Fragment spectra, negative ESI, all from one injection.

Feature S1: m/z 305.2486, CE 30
(116.9714,1),(222.9334,1),(261.2584,3) [C19H33- loss of CO2],(287.2379,1) [C20H31O- loss of H2O],(305.2487,100) [C20H33O2- precursor]
What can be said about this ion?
C20H33O2-; most likely C20H34O2 as [M-H]-. No structure assigned. tR 136 s.

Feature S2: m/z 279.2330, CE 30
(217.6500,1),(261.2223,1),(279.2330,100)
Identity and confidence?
The ion is C18H31O2-. Possibly formed in the source. tR 116 s.

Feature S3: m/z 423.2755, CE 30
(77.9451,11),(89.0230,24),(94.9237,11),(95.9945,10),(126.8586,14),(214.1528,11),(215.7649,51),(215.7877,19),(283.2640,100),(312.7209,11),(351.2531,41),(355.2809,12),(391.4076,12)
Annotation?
Tentative composition C24H39O6-. tR 116 s.

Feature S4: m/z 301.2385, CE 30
(126.2461,4),(130.3572,4),(220.7744,8),(255.2332,100) [C16H31O2- loss of CH2O2]
Which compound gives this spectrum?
The ion is C17H33O4-. A better scan would help confirm this. tR 134 s.

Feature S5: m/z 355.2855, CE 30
(71.0126,9),(89.0231,60),(283.2643,100) [C18H35O2- loss of C3H4O2],(355.2860,6) [C21H39O4- precursor]
Annotation?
[M-H]- of C21H40O4; a weak lead is FAHFA 18:0/3:0, CCCCCCCCCCCCCCCCCC(=O)OC(C)C(=O)O or something close to it. A better scan would help confirm this. tR 116 s.
Chance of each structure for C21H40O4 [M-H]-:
- 0.69 FAHFA 18:0/3:0, CCCCCCCCCCCCCCCCCC(=O)OC(C)C(=O)O
- 0.31 not listed

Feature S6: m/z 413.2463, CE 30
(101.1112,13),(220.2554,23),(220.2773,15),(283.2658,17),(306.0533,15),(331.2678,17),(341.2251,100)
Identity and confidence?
Formula candidates: C23H38ClO4- (29% of fragment height). tR 115 s.

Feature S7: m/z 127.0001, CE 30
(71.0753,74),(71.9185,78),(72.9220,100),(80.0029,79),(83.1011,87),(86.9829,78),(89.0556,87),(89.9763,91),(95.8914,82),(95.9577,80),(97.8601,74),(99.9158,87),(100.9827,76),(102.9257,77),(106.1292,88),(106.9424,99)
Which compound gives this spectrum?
Reads as inorganic or metal-containing ion. tR 114 s.

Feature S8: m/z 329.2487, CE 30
(141.0165,8),(188.9387,2),(204.9699,5),(231.2124,6) [C17H27- loss of C5H6O2],(246.8964,4),(246.9804,7),(285.2586,33) [C21H33- loss of CO2],(329.2482,100) [C22H33O2- precursor]
Which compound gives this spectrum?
A weak lead: FA 22:5, C22H34O2, [M-H]-. The call may need more than this one scan. tR 119 s.

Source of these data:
Species: Homo sapiens
Acquired on: Thermo Q Exactive HF hybrid Orbitrap
Study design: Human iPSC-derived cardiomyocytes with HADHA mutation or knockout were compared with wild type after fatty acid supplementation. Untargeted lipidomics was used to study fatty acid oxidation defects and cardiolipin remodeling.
Material: iPSC-derived cardiomyocytes
Mass range: lowmz
Treatment: fatty acid supplementation
Method: reversed phase C18, negative mode
Time: 12 days
Genotype: HADHA mutant
Dataset: TFPa/HADHA is required for fatty acid beta-oxidation and cardiolipin re-modeling in human cardiomyocytes (part-I)
Accession: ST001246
